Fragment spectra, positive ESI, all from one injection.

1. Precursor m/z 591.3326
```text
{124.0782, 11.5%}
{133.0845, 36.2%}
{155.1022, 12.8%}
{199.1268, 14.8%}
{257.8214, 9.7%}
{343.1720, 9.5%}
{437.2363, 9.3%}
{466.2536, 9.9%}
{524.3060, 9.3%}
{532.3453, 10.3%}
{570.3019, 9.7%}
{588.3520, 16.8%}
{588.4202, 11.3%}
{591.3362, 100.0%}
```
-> Ion formula probably C29H51O12+. This scan alone may not settle the call. Retention 4.1 min.

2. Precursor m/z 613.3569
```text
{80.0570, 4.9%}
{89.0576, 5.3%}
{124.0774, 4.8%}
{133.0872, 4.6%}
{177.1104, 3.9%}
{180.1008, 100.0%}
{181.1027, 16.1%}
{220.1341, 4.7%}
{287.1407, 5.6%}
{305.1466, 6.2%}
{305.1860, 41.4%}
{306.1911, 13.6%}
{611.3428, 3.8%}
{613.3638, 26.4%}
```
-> Ion formula probably C33H49N4O7+. Retention 4.1 min.
Peak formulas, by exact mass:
  305.1466 C16H21N2O4+
  287.1407 C21H19O+
  180.1008 C10H14NO2+

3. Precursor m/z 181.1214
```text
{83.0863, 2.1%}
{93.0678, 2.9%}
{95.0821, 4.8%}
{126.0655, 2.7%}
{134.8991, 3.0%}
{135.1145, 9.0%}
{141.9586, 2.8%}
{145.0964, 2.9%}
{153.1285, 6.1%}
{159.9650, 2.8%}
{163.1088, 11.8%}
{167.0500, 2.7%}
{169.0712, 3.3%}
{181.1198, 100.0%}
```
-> Composition C11H17O2+; not identified further. This scan alone may not settle the call. Retention 4.1 min.

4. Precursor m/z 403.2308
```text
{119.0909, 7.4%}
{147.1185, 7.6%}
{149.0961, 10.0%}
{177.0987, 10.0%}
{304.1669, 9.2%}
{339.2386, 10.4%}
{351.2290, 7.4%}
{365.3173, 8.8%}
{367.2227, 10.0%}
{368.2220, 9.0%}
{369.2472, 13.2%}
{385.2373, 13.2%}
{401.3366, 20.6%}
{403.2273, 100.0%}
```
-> Ion formula probably C24H35O3S+. This scan alone may not settle the call. Retention 4.1 min.

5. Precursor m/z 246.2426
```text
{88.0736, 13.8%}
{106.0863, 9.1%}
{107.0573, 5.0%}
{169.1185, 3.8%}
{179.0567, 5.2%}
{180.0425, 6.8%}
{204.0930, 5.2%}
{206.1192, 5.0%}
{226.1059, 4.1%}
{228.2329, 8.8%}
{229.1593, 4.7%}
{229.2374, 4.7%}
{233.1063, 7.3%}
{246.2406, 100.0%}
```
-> Composition C14H32NO2+; not identified further. Retention 4.2 min.

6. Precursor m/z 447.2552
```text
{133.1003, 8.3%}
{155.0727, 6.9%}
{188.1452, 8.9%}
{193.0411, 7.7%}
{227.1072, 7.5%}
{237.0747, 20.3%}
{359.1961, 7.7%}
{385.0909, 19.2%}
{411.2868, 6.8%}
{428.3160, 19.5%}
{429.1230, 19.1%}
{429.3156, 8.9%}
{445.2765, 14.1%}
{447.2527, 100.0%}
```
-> Ion formula probably C20H40NaO9+. Another ion of the same compound would help confirm this. Retention 4.2 min.

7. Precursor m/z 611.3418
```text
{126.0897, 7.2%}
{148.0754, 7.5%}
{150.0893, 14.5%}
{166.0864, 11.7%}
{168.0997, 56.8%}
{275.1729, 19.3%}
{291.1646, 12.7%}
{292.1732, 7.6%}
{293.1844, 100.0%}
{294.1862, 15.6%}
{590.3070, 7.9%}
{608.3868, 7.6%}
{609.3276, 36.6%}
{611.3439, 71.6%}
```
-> Likely formula C33H46N4O7 ([M+H]+, ion C33H47N4O7+). Retention 4.2 min.
Peak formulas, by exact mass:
  611.3439 precursor
  293.1844 C16H25N2O3+
  292.1732 C13H26NO6+
  291.1646 C11H23N4O5+
  275.1729 C16H23N2O2+
  166.0864 C9H12NO2+
  148.0754 C9H10NO+
  126.0897 C7H12NO+

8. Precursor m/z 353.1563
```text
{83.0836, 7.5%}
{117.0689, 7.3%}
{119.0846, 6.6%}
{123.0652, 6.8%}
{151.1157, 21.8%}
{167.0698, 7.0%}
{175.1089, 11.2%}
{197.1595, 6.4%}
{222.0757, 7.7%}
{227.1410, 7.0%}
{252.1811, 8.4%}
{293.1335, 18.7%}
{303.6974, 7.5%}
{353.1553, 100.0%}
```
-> Ion formula probably C16H26NaO7+. Retention 4.2 min.

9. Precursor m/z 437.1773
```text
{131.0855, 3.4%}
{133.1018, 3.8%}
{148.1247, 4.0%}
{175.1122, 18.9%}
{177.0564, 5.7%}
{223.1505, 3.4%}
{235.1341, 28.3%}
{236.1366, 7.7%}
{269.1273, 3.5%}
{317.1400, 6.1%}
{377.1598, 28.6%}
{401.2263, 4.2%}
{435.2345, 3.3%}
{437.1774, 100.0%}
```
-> Ion formula probably C20H30NaO9+. Retention 4.2 min.

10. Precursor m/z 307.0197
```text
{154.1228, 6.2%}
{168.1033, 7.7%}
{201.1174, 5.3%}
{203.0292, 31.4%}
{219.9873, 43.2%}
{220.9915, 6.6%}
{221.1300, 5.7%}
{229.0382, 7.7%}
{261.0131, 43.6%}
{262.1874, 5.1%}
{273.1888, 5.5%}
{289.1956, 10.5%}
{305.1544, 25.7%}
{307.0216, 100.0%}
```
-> Candidate ion formulas, none certain: C13H11N2O3S2+, score 0.49; C12H7N2O8+, score 0.19. Losses from the precursor: CH2O2 to 261.0131. Retention 4.3 min.

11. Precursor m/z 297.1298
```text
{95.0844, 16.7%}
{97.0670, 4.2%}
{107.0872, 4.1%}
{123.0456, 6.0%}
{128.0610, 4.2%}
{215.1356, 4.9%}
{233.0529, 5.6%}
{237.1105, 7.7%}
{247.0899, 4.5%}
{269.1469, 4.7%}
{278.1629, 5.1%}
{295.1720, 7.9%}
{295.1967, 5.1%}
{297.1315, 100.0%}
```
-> Small ions: 95.0844 C7H11+. Retention 4.3 min.

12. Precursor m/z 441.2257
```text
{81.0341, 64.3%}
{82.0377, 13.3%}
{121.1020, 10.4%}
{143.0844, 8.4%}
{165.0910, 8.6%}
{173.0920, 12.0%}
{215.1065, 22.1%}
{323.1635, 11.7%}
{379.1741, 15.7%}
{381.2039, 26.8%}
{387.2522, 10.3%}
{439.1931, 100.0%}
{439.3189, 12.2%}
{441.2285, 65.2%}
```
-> Losses from the precursor: C2H4O2 to 381.2039. Small ions: 165.0910 C10H13O2+, 143.0844 C11H11+, 81.0341 C5H5O+. Retention 4.3 min.

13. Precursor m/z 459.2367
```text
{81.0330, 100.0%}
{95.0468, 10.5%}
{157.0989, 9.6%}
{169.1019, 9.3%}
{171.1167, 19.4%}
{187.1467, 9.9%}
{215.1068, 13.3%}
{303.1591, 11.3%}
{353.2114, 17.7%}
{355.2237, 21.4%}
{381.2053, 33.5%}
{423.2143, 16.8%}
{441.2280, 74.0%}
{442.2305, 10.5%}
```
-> Likely formula C26H34O7 ([M+H]+, ion C26H35O7+). Retention 4.3 min.
Peak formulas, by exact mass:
  423.2143 C26H31O5+ (2 H2O lost)
  381.2053 C24H29O4+ (C2H6O3 lost)
  355.2237 C23H31O3+
  353.2114 C23H29O3+
  303.1591 C18H23O4+
  215.1068 C14H15O2+
  187.1467 C14H19+
  171.1167 C13H15+
  81.0330 C5H5O+

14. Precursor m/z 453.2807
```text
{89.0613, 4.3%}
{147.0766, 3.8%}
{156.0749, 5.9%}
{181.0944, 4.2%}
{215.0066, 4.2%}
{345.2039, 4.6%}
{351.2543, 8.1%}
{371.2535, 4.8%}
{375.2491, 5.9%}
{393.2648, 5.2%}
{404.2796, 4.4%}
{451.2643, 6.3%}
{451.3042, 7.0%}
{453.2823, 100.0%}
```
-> Ion formula probably C23H42NaO7+. Another ion of the same compound would help confirm this. Retention 4.3 min.

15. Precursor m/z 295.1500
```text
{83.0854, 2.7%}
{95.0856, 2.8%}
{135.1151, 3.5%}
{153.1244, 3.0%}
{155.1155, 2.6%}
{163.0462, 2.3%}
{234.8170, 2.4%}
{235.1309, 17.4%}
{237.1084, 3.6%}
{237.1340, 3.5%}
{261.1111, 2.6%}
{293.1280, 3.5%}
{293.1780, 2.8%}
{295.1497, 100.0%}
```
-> Ion formula probably C14H24NaO5+. This scan alone may not settle the call. Retention 4.3 min.
Peak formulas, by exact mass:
  295.1497 precursor
  237.1084 C11H18NaO4+ (C3H6O lost)
  235.1309 C14H19O3+ (H5NaO2 lost)
  153.1244 C8H18NaO+
  135.1151 C10H15+
  95.0856 C7H11+
  83.0854 C6H11+
Chance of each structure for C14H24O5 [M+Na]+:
  CC(=O)OC1CC(C(C)(C)O)C(OC(C)=O)CC1C (0.12)
  CC(=O)OC1CC(C(C)C)CC(OC(C)=O)C1CO (in silico) (0.03)
  none of these (0.85)

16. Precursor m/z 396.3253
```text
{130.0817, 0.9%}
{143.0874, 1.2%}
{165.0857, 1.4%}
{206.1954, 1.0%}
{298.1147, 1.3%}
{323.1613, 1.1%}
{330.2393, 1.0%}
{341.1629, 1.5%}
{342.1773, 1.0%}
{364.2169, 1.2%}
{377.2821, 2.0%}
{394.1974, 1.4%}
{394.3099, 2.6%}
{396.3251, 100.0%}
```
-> Ion formula probably C27H42NO+. Retention 4.3 min.

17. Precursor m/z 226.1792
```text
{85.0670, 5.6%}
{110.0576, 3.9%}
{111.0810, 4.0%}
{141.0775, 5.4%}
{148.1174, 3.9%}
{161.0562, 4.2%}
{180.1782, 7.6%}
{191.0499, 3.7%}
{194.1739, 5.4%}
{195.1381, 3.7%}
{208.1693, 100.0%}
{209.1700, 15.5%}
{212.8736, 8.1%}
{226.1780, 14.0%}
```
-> Composition C13H24NO2+; not identified further. This scan alone may not settle the call. Retention 4.3 min.
Peak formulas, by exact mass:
  226.1780 precursor
  208.1693 C13H22NO+ (H2O lost)

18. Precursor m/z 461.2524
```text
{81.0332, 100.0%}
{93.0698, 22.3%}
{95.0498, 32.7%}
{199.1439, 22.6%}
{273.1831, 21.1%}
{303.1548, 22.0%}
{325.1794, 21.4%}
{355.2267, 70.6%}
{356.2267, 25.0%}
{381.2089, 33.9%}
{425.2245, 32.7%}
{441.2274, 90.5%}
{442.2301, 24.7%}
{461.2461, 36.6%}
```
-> Ion formula probably C26H37O7+. Retention 4.3 min.

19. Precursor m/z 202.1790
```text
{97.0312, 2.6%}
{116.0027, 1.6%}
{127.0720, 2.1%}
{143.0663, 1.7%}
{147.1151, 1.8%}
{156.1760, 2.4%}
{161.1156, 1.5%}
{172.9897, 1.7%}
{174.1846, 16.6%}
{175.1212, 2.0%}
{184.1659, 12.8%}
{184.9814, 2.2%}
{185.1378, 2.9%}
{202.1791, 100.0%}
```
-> Likely formula C11H23NO2 ([M+H]+, ion C11H24NO2+). Retention 4.3 min.

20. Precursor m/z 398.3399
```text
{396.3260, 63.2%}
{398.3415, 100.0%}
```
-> Ion formula probably C27H44NO+. Retention 4.3 min.

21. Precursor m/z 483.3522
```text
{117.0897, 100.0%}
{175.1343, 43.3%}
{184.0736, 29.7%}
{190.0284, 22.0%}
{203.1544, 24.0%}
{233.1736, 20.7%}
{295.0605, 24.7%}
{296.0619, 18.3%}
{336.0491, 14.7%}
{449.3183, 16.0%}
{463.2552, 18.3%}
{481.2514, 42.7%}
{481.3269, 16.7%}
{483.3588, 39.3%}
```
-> Composition C24H51O9+; not identified further. This scan alone may not settle the call. Some main peaks are unassigned, so the spectrum may be mixed. Retention 4.4 min.

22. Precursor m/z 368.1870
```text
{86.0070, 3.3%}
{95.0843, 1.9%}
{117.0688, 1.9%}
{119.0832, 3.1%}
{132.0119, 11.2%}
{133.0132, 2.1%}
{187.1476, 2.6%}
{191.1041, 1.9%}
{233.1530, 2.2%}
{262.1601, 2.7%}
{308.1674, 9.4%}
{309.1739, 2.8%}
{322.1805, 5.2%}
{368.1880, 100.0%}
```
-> Ion formula probably C19H30NO4S+. Retention 4.4 min.
Peak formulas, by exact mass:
  368.1880 precursor
  322.1805 C18H28NO2S+ (CH2O2 lost)
  309.1739 C17H27NO2S+•
  308.1674 C17H26NO2S+ (C2H4O2 lost)
  262.1601 C16H24NS+
  233.1530 C15H21O2+
  191.1041 C12H15O2+
  187.1476 C14H19+
  117.0688 C9H9+
  95.0843 C7H11+
Chance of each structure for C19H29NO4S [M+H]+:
  COC(=O)C(CC1CCCCC1)NS(=O)(=O)c1ccc(C(C)C)cc1 (0.08)
  methyl 1-(4-hexylphenyl)sulfonylpiperidine-4-carboxylate, CCCCCCc1ccc(S(=O)(=O)N2CCC(C(=O)OC)CC2)cc1 (0.03)
  none of these (0.89)

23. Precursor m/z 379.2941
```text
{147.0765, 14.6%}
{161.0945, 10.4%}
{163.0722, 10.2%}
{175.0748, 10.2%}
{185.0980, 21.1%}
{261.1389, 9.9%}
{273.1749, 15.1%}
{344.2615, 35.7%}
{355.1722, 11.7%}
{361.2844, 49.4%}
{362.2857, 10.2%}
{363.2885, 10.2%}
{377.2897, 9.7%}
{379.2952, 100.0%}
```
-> Ion formula probably C22H39N2O3+. Retention 4.4 min.

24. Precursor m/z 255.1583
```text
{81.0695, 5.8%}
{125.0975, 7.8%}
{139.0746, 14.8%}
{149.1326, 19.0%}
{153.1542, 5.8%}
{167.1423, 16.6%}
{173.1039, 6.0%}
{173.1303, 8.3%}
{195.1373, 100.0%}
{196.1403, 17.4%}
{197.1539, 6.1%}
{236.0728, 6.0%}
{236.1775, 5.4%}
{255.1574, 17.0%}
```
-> Composition C14H23O4+; not identified further. This scan alone may not settle the call. Retention 4.5 min.
Peak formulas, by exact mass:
  255.1574 precursor
  195.1373 C12H19O2+ (C2H4O2 lost)
  173.1303 C13H17+ (CH6O4 lost)
  167.1423 C11H19O+ (C3H4O3 lost)
  149.1326 C11H17+
  139.0746 C8H11O2+
  81.0695 C6H9+

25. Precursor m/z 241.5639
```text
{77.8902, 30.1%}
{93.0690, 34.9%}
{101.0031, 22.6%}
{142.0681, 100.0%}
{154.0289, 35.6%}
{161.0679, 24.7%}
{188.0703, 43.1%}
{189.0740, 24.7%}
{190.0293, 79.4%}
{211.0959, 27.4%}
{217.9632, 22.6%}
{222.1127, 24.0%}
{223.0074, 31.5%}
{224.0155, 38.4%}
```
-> No confident match or formula. Retention 4.5 min.

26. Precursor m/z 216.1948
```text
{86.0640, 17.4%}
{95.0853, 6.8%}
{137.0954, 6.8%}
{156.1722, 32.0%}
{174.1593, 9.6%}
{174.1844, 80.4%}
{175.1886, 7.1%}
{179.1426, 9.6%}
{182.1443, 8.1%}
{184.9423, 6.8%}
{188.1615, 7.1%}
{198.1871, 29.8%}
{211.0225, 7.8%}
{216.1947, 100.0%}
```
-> Composition C12H26NO2+; not identified further. This scan alone may not settle the call. Retention 4.5 min.

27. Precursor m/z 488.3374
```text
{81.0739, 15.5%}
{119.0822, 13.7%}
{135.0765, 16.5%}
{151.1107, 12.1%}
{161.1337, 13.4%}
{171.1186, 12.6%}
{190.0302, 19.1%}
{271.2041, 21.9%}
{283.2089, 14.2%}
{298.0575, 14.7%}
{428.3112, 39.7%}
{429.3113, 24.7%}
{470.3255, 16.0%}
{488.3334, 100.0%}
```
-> Ion formula probably C29H46NO5+. Retention 4.5 min.

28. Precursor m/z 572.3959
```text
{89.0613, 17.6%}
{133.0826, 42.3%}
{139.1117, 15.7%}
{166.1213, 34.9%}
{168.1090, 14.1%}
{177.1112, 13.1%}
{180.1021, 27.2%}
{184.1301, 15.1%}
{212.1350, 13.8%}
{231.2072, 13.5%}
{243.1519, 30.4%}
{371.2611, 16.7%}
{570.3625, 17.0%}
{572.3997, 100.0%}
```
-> Small ions: 139.1117 C9H15O+. Retention 4.5 min.

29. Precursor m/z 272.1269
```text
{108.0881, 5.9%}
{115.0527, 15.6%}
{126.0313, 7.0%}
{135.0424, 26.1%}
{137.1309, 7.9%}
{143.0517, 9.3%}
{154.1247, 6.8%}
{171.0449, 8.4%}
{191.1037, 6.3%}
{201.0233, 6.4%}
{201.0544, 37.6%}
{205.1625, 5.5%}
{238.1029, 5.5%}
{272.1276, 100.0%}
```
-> Tentatively Piperyline, O=C(C=CC=Cc1ccc2c(c1)OCO2)N1CCCC1 (C16H17NO3, [M+H]+). Retention 4.5 min.

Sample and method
Organism or sample type: Homo sapiens
Mass spectrometer: maXis
Preparation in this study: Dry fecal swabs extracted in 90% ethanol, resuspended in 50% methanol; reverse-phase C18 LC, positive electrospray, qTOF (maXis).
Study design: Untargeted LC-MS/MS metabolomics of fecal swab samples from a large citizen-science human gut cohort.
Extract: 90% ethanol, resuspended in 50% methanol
Clinical group: unhealthy (not otherwise specified)
Material: feces
Dataset: AmericanGut3K dataset
MassIVE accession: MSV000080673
